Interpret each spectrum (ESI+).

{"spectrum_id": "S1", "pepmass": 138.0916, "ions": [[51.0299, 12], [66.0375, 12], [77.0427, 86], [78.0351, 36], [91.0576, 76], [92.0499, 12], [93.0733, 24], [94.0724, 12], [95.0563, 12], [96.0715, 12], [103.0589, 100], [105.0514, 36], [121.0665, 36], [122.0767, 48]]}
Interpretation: Ion C8H12NO+, likely [M+H]+ of C8H11NO; structure open. Some main peaks are unassigned, so the spectrum may be mixed. RT 200 s.

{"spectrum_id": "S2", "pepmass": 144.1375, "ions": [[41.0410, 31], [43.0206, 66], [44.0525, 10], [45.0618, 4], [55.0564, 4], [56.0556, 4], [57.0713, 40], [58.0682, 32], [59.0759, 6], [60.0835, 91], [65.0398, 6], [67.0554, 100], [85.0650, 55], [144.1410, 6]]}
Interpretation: Best ion formula, uncertain: C8H18NO+. This scan alone may not settle the call. Some main peaks are unassigned, so the spectrum may be mixed. RT 200 s.

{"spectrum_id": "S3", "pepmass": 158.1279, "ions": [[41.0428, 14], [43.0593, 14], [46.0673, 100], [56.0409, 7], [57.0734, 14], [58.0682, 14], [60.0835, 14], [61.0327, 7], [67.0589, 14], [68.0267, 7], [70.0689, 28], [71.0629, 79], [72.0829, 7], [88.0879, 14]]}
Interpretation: Small ions: 88.0879 C3H10N3+. RT 200 s.

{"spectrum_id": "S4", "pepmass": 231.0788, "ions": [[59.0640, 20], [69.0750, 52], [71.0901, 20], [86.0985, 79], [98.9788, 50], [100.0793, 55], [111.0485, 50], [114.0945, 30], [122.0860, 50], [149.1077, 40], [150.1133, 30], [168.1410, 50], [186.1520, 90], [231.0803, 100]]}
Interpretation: Unknown. RT 201 s.

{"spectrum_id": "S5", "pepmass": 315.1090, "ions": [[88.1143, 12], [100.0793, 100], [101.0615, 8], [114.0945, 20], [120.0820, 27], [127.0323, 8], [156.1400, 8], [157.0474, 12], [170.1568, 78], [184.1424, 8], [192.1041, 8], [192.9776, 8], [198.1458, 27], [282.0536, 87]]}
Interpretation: Small ions: 120.0820 C8H10N+, 88.1143 C5H14N+. Possible markers: 120.0820 (phenylalanine immonium). The spectrum may be mixed. RT 201 s.

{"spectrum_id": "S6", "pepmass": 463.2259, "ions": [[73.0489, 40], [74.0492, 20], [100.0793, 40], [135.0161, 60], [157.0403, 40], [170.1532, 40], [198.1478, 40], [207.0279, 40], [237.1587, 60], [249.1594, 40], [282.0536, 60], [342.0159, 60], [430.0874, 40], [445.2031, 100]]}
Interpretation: Not annotated. RT 201 s.

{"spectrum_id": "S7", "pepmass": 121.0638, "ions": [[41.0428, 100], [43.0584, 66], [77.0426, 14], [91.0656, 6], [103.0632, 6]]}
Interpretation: Best ion formula, uncertain: C8H9O+. This ion alone may not settle the call. Some main peaks are unassigned, so the spectrum may be mixed. RT 201 s.

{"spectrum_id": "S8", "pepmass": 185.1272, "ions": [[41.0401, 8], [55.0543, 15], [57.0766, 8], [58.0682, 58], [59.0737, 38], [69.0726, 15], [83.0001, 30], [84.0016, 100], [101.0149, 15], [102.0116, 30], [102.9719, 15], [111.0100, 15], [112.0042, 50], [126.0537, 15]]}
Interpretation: Small ions: 55.0543 C4H7+. RT 201 s.

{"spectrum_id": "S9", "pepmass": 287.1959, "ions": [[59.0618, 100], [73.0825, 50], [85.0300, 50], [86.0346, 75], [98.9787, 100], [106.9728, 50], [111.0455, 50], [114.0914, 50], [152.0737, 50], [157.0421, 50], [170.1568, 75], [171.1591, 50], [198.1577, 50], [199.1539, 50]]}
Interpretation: Small ions: 85.0300 C4H5O2+, 59.0618 C2H7N2+. Ranked ion formulas (unconfirmed): C14H27N2O4+, score 0.09. RT 201 s.

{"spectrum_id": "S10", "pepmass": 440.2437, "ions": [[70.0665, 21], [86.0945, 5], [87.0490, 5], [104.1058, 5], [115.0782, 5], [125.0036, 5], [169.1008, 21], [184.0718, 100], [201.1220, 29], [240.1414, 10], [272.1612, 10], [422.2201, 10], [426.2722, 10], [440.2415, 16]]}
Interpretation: Best ion formula, uncertain: C19H39NO8P+. This spectrum alone may not be enough to confirm it. RT 201 s.

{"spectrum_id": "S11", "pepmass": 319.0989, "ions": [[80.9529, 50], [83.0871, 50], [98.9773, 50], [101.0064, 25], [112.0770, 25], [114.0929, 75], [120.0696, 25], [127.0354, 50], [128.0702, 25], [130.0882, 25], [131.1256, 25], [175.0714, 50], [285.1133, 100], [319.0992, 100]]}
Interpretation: Neutral losses: H2S to 285.1133. Small ions: 83.0871 C6H11+. RT 202 s.

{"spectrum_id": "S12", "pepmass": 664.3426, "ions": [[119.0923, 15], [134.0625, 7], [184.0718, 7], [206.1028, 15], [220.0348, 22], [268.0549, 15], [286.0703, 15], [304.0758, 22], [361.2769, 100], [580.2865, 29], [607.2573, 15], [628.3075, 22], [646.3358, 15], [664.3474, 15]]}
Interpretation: Neutral losses: H2O to 646.3358. Ranked ion formulas (unconfirmed): C33H50N3O11+, score 0.15. RT 202 s.

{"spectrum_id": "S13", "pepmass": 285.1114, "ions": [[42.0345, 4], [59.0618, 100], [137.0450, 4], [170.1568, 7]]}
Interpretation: Small ions: 59.0618 C2H7N2+. The spectrum may be mixed. RT 203 s.

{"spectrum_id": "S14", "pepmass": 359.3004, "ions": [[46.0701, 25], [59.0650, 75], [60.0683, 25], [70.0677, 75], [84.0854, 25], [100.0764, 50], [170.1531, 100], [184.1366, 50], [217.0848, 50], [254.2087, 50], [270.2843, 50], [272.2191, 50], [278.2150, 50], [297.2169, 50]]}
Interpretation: No confident match or formula. RT 203 s.

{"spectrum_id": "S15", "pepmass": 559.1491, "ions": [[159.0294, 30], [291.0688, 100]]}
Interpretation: Composition C20H24N8NaO10+; not identified further. Class: Purine nucleosides. Estimated probability 0.99. RT 203 s.

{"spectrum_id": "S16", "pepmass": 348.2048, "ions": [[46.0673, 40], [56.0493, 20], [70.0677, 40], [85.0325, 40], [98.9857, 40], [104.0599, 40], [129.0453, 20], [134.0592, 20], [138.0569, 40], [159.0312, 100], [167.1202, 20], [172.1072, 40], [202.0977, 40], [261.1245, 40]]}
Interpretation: Small ions: 56.0493 C3H6N+. RT 204 s.

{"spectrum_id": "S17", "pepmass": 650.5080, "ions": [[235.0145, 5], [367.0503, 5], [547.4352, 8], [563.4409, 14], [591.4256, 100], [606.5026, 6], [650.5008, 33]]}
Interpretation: Ranked ion formulas (unconfirmed): C37H68N3O6+, score 0.08. RT 204 s.

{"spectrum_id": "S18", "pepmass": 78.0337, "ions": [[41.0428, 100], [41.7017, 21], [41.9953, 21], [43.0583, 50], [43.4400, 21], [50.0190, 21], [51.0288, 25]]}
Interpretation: Best ion formula, uncertain: C5H4N+. May be an in-source fragment. Some main peaks are unassigned, so the spectrum may be mixed. RT 204 s.

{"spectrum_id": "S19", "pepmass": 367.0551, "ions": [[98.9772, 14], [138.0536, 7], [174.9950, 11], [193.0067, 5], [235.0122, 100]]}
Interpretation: Ranked ion formulas (unconfirmed): C16H11ClF3N4O+, score 0.11. RT 204 s.

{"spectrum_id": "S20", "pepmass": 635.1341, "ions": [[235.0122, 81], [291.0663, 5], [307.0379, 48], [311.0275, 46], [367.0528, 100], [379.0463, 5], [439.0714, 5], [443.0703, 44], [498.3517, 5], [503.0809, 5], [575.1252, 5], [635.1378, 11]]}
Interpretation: Ranked ion formulas (unconfirmed): C27H27N2O16+, score 0.18. RT 204 s.

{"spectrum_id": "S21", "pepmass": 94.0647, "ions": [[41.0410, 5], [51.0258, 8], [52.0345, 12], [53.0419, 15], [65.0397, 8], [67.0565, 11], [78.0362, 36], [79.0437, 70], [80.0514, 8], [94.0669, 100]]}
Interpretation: Composition C6H8N+; not identified further. Class: Pyridines and derivatives. This scan alone may not settle the call. Estimated probability 0.97. RT 205 s.
Fragment ions: 65.0397 C5H5+ | 80.0514 C5H6N+ | 94.0669 precursor

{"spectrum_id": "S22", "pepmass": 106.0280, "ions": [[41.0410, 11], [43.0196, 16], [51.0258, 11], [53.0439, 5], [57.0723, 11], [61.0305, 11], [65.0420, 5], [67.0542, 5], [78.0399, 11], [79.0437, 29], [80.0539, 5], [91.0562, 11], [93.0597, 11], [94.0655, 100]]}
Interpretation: Small ions: 61.0305 C2H5O2+, 43.0196 C2H3O+. RT 205 s.

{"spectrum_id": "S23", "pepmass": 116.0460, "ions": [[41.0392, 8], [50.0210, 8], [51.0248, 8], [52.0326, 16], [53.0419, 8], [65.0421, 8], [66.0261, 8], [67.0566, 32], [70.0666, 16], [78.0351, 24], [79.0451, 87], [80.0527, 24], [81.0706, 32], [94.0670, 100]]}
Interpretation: Composition C6H7NNa+; not identified further. This ion alone may not settle the call. Some main peaks are unassigned, so the spectrum may be mixed. RT 205 s.

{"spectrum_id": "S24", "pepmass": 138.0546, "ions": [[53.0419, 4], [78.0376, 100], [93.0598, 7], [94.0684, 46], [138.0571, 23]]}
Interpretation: Composition C7H8NO2+; not identified further. May be an in-source fragment. Some main peaks are unassigned, so the spectrum may be mixed. RT 205 s.

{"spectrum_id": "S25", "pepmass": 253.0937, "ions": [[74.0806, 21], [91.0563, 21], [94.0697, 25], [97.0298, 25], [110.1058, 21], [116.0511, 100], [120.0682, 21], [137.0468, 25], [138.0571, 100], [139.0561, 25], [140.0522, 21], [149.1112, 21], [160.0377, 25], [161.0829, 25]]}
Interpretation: Ion C13H14N2NaO2+, likely [M+Na]+ of C13H14N2O2; structure open. This ion alone may not settle the call. Estimated probability 0.77. RT 206 s.
Fragment ions: 91.0563 C7H7+ | 97.0298 C5H5O2+ | 116.0511 C8H6N+ | 138.0571 C7H8NO2+ | 139.0561 C11H7+ | 140.0522 C10H6N+ | 160.0377 C7H7NNaO2+

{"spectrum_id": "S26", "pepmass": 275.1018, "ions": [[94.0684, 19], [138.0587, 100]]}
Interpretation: Composition C14H15N2O4+; not identified further. This ion alone may not settle the call. Some main peaks are unassigned, so the spectrum may be mixed. RT 206 s.

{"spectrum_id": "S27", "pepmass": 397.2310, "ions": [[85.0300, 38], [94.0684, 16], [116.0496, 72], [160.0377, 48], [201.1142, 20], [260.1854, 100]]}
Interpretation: Small ions: 85.0300 C4H5O2+. Ranked ion formulas (unconfirmed): C20H33N2O6+, score 0.32. RT 206 s.

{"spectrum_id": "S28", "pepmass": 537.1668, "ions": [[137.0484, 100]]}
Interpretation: Composition C20H25N8O10+; not identified further. Class: Purine nucleosides. Estimated probability 0.99. RT 206 s.
Candidates for C10H12N4O5 [2M+H]+, with the chance of each: Inosine, O=c1nc[nH]c2c1ncn2C1OC(CO)C(O)C1O (0.30) | something else (0.70)

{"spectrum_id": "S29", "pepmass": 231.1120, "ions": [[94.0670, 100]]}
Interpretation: Ion C13H15N2O2+, likely [M+H]+ of C13H14N2O2; structure open. Estimated probability 0.83. RT 206 s.
Fragment ions: 94.0670 C6H8N+

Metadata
Organism or sample type: Haliotis discus hannai
Acquired on: ABI Sciex 5600 TripleTOF
This injection: material: hepatopancreas; method: positive ion mode, HILIC; treatment: 31 °C acute heat for 3 hours; acclimation: 30 °C for 62 days; chromatography: HILIC; Acquity UPLC BEH Amide (100 x 2.1mm, 1.7µm); heat exposure: group H exposure to 31°C for 3hours
Title: Metabolomics Adaptation of Juvenile Pacific Abalone Haliotis discus hannai to Heat Stress
